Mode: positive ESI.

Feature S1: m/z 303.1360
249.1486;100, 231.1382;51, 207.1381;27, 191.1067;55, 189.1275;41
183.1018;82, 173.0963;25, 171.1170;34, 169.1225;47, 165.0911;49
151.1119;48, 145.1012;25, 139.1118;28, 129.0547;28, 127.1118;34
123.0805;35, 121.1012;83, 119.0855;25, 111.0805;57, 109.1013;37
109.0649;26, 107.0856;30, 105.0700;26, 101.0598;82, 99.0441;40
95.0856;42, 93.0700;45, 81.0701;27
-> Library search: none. No formula scored well. By mass alone: 171.1170 C13H15+, 169.1225 C10H17O2+, 165.0911 C10H13O2+, 151.1119 C10H15O+, 145.1012 C11H13+, 139.1118 C9H15O+, 129.0547 C6H9O3+, 127.1118 C8H15O+, 119.0855 C9H11+, 111.0805 C7H11O+, 109.1013 C8H13+, 109.0649 C7H9O+, 107.0856 C8H11+, 105.0700 C8H9+, 101.0598 C5H9O2+, 99.0441 C5H7O2+, 95.0856 C7H11+, 93.0700 C7H9+, 81.0701 C6H9+. Retention 471 s.

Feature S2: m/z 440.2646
405.2298;16, 387.2171;14 C23H31O5+ (2 H2O + NH3 lost), 229.1434;53 C12H21O4+, 185.1174;25 C10H17O3+, 183.1019;16 C10H15O3+
167.1068;100 C10H15O2+, 165.0910;13 C10H13O2+, 153.0912;13 C9H13O2+, 149.0963;22, 149.0599;34 C9H9O2+
135.0805;13, 133.1013;8, 131.0855;10 C10H11+, 127.0754;9 C7H11O2+, 125.0961;16 C8H13O+
125.0599;8 C7H9O2+, 123.0804;16, 121.1013;15, 111.0805;10 C7H11O+, 109.0649;26 C7H9O+
107.0856;22 C8H11+, 99.0441;20 C5H7O2+, 97.0649;8 C6H9O+, 95.0856;16 C7H11+, 95.0492;19 C6H7O+
93.0699;12 C7H9+, 85.0649;68 C5H9O+, 81.0701;9 C6H9+
-> Ion C23H38NO7+, likely [M+NH4]+ of C23H34O7; structure open. (p = 0.83). Retention 472 s.

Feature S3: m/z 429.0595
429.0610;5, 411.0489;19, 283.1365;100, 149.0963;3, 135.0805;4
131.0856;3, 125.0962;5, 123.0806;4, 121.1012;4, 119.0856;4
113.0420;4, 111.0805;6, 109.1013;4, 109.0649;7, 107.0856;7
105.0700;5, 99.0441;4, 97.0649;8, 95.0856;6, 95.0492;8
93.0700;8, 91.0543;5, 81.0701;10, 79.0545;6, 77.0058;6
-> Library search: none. Candidate ion formulas, none certain: C24H18BrN2O+ (89% of fragment height). If right, neutral C24H17BrN2O, [M+H]+. Assuming C24H18BrN2O+: assigned ions: 411.0489 C24H16BrN2+, 119.0856 C9H11+, 109.0649 C7H9O+, 107.0856 C8H11+, 105.0700 C8H9+, 97.0649 C6H9O+, 95.0492 C6H7O+, 93.0700 C7H9+, 91.0543 C7H7+, 81.0701 C6H9+, 79.0545 C6H7+. Precursor loses H2O to 411.0489. Retention 473 s.

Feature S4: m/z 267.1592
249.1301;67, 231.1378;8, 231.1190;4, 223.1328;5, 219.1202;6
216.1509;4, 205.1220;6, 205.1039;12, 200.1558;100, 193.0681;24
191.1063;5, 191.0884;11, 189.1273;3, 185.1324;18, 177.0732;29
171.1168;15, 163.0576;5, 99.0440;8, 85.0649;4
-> Composition C15H23O4+; not identified further. Some main peaks are unassigned, so the spectrum may be mixed. Retention 473 s.

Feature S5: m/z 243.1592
243.1591;100 C13H23O4+ (precursor), 225.1478;13 C13H21O3+ (H2O lost), 207.1380;16 C13H19O2+ (2 H2O lost), 189.1275;29 C13H17O+ (3 H2O lost), 179.1431;48 C12H19O+ (CH2O2 + H2O lost)
171.1169;19 C13H15+ (H8O4 lost), 161.1326;82 C12H17+ (CH6O4 lost), 147.1170;9 C11H15+ (C2H8O4 lost), 137.1325;14 C10H17+, 135.1169;10 C10H15+
133.1012;16, 123.0805;16, 121.1012;10, 119.0856;19 C9H11+, 111.0805;5 C7H11O+
109.1012;5 C8H13+, 109.0649;8 C7H9O+, 107.0855;8 C8H11+, 105.0699;13 C8H9+, 97.1012;5 C7H13+
97.0649;9 C6H9O+, 95.0856;30 C7H11+, 95.0492;5 C6H7O+, 93.0699;8 C7H9+, 91.0542;8 C7H7+
83.0857;8 C6H11+, 81.0701;21 C6H9+, 79.0545;5 C6H7+
-> Tentatively the lipid FA 13:2;O2 (C13H22O4, [M+H]+). (p = 0.51). Retention 474 s.

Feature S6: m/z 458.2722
267.1413;16 C15H23O2S+, 249.1309;100 C15H21OS+, 219.1204;6 C14H19S+, 205.1047;7 C13H17S+, 200.1560;57 C15H20+•
193.0682;14 C11H13OS+, 192.1383;24 C12H18NO+, 191.0891;5 C12H15S+, 185.1325;6 C14H17+, 177.0734;10 C11H13S+
171.1168;4 C13H15+, 119.0492;7 C8H7O+
-> Tentative composition C27H40NO3S+. (p = 0.73). Retention 475 s.

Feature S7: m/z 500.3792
483.3535;7 C24H51O9+ (NH3 lost), 291.2168;4, 251.1858;3, 233.1749;18 C12H25O4+, 192.1383;4
175.1330;44 C9H19O3+, 117.0911;100 C6H13O2+, 115.0754;16 C6H11O2+, 101.0962;4, 99.0805;6 C6H11O+
99.0442;4 C5H7O2+, 97.0649;3
-> Likely PPG (8), CC(O)COC(C)COC(C)COC(C)COC(C)COC(C)COC(C)COC(C)CO (C24H50O9, [M+NH4]+). (p = 0.75). Retention 476 s.
Chance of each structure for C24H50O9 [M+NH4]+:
PPG (8), CC(O)COC(C)COC(C)COC(C)COC(C)COC(C)COC(C)COC(C)CO (75%)
OCCCOCCCOCCCOCCCOCCCOCCCOCCCOCCCO (5%)
CC(O)COC(C)COC(C)COC(C)COCC(C)OCC(C)OCC(C)OCC(C)O (4%)
none of these (16%)

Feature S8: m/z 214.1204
214.1204;100 C12H17NNaO+ (precursor), 197.1532;6, 179.1429;12, 179.1068;6, 178.1307;6
169.1699;6, 161.1325;24 C12H17+ (NNaO lost), 150.1360;10, 133.1009;8, 122.1046;6
121.1010;18, 119.0855;16 C9H11+ (C3H6NNaO lost), 109.1013;18 C8H13+, 108.0885;6, 107.0853;7 C8H11+
105.0700;6 C8H9+, 100.1121;11 C6H14N+, 97.0650;11 C6H9O+, 95.0855;34 C7H11+, 95.0491;4 C6H7O+
94.0730;6, 93.0699;13 C7H9+, 91.0542;7 C7H7+, 85.0647;6 C5H9O+, 84.0891;5
83.0857;16 C6H11+, 81.0701;20 C6H9+, 79.0543;5 C6H7+
-> Tentative composition C12H17NNaO+. This scan alone may not settle the call. (p = 0.79). Retention 477 s.

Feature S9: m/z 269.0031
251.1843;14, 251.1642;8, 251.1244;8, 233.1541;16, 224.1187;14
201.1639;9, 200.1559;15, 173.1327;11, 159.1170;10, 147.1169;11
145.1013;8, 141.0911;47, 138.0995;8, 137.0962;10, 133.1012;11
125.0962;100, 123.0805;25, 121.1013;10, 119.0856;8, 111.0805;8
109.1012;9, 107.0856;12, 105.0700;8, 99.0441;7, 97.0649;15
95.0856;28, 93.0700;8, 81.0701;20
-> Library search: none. No formula scored well. Retention 478 s.

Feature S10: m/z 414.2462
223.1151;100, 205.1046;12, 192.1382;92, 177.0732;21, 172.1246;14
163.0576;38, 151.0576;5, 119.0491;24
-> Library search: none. Candidate ion formulas, none certain: C25H36NO2S+ (100% of fragment height). If right, neutral C25H35NO2S, [M+H]+. Assuming C25H36NO2S+: assigned ions: 223.1151 C13H19OS+, 205.1046 C13H17S+, 192.1382 C12H18NO+, 177.0732 C11H13S+, 163.0576 C10H11S+, 151.0576 C9H11S+, 119.0491 C8H7O+. Retention 479 s.

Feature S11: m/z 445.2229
223.1150;100 C13H19OS+, 205.1044;13 C13H17S+, 177.0730;23 C11H13S+, 172.1245;15 C13H16+•, 163.0575;41 C10H11S+
151.0575;6 C9H11S+
-> Tentative composition C26H37O2S2+. (p = 0.51). Retention 479 s.

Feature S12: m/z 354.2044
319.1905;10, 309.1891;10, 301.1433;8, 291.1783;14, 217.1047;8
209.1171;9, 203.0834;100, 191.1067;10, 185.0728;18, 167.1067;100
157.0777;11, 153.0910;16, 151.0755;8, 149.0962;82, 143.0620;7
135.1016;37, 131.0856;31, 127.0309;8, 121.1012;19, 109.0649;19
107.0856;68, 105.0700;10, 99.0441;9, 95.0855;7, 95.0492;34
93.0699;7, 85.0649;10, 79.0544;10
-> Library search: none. No formula scored well. By mass alone: 167.1067 C10H15O2+, 153.0910 C9H13O2+, 151.0755 C9H11O2+, 135.1016 C6H15O3+, 131.0856 C10H11+, 109.0649 C7H9O+, 107.0856 C8H11+, 105.0700 C8H9+, 99.0441 C5H7O2+, 95.0855 C7H11+, 95.0492 C6H7O+, 93.0699 C7H9+, 85.0649 C5H9O+, 79.0544 C6H7+. Retention 479 s.

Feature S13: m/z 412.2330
336.0935;7, 237.1487;37 C14H21O3+, 219.1380;8 C14H19O2+, 211.0966;7 C11H15O4+, 201.1274;5 C14H17O+
192.1146;5, 185.1174;11 C10H17O3+, 167.1068;100 C10H15O2+, 149.0962;21, 149.0599;33 C9H9O2+
141.0910;8 C8H13O2+, 139.1118;13 C9H15O+, 139.0754;7 C8H11O2+, 131.0856;9 C10H11+, 127.0754;9 C7H11O2+
125.0962;12 C8H13O+, 123.0805;6, 121.1012;27, 109.0649;93 C7H9O+, 107.0856;20 C8H11+
105.0336;4 C7H5O+, 99.0441;8 C5H7O2+, 97.0649;7 C6H9O+, 95.0855;8 C7H11+, 95.0492;6 C6H7O+
93.0700;7 C7H9+, 85.0649;63 C5H9O+, 81.0701;8 C6H9+
-> Ion C21H34NO7+, likely [M+NH4]+ of C21H30O7; structure open. (p = 0.82). Retention 483 s.

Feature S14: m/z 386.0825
269.0034;39 C12H10ClO3S+, 250.9928;7 C12H8ClO2S+, 210.9614;3, 141.0910;100 C8H13O2+, 123.0804;21
113.0961;3, 101.0597;3, 97.0648;9 C6H9O+, 95.0855;16 C7H11+, 81.0700;10 C6H9+
-> Tentative composition C17H21ClNO5S+. (p = 0.52). Retention 485 s.

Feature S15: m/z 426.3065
159.1019;7 C8H15O3+, 158.1177;6 C8H16NO2+, 153.0911;4, 149.0598;5 C9H9O2+, 141.0911;14 C8H13O2+
123.0805;5, 109.0649;3, 101.0598;100 C5H9O2+, 99.0441;4 C5H7O2+, 95.0856;10 C7H11+
95.0492;3
-> Ion C20H44NO8+, likely [M+NH4]+ of C20H40O8; structure open. This scan alone may not settle the call. (p = 0.83). Retention 489 s.

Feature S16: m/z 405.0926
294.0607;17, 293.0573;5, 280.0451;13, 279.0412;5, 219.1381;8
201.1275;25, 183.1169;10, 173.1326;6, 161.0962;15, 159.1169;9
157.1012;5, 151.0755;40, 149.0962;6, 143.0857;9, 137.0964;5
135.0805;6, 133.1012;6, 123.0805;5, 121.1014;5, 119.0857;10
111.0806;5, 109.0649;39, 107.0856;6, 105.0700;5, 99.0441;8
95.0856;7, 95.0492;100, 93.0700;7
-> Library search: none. Candidate ion formulas, none certain: C18H17N2O9+ (96% of fragment height). By mass alone: 173.1326 C13H17+, 159.1169 C12H15+, 151.0755 C9H11O2+, 143.0857 C11H11+, 119.0857 C9H11+, 109.0649 C7H9O+, 107.0856 C8H11+, 105.0700 C8H9+, 99.0441 C5H7O2+, 95.0856 C7H11+, 95.0492 C6H7O+, 93.0700 C7H9+. Retention 491 s.

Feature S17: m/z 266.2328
249.2062;61 C13H29O4+ (NH3 lost), 231.1380;4, 173.1537;100 C10H21O2+ (C3H11NO2 lost), 173.0963;4, 173.0810;4
137.0598;6, 117.0910;42 C6H13O2+, 115.1118;76 C7H15O+, 101.0962;4, 97.1012;8 C7H13+
-> Likely Tri(propylene glycol) butyl ether, CCCCOCC(C)OCC(C)OCC(C)O (C13H28O4, [M+NH4]+). (p = 0.70). Retention 493 s.
Chance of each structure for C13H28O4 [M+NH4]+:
Tri(propylene glycol) butyl ether, CCCCOCC(C)OCC(C)OCC(C)O (70%)
3-[3-(3-butoxypropoxy)propoxy]propan-1-ol, CCCCOCCCOCCCOCCCO (8%)
none of these (22%)

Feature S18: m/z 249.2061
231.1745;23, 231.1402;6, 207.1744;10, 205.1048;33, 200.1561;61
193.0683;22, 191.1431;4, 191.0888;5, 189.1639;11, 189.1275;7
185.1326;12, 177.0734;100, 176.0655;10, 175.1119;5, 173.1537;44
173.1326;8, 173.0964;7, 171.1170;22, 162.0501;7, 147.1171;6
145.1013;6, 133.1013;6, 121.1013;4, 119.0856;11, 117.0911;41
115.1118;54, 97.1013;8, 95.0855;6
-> Ion C13H29O4+, likely [M+H]+ of C13H28O4; structure open. Some main peaks are unassigned, so the spectrum may be mixed. Retention 494 s.

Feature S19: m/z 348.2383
313.1541;10, 277.1801;6 C17H25O3+ (H9NO3 lost), 255.1150;7, 219.1382;7 C14H19O2+, 201.1275;6 C14H17O+
197.1173;100, 179.1068;29 C11H15O2+, 169.0861;19 C9H13O3+, 163.1329;18 C8H19O3+, 161.0963;7 C11H13O+
151.1118;14 C10H15O+, 151.0755;29 C9H11O2+, 137.0962;31 C9H13O+, 135.1016;61 C6H15O3+, 133.1013;8
129.0546;10 C6H9O3+, 127.0755;5 C7H11O2+, 123.0805;8, 119.0856;8 C9H11+, 109.0649;15 C7H9O+
107.0856;8 C8H11+, 105.0699;4 C8H9+, 101.0598;9 C5H9O2+, 99.0441;11 C5H7O2+, 95.0856;6 C7H11+
95.0492;5 C6H7O+, 93.0700;5 C7H9+, 89.0598;12 C4H9O2+
-> Ion C17H34NO6+, likely [M+NH4]+ of C17H30O6; structure open. This scan alone may not settle the call. (p = 0.89). Retention 498 s.

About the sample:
Source given for the study: environmental samples
Mass spectrometer: Q Exactive
Preparation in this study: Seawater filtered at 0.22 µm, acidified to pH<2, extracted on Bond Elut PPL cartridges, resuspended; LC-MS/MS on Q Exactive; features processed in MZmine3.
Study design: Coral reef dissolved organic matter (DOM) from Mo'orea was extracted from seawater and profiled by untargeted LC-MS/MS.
Method: Q Exactive LC-MS/MS, PPL extract
Material: seawater DOM (PPL extract)
Setting: coral reef, Mo'orea
Study: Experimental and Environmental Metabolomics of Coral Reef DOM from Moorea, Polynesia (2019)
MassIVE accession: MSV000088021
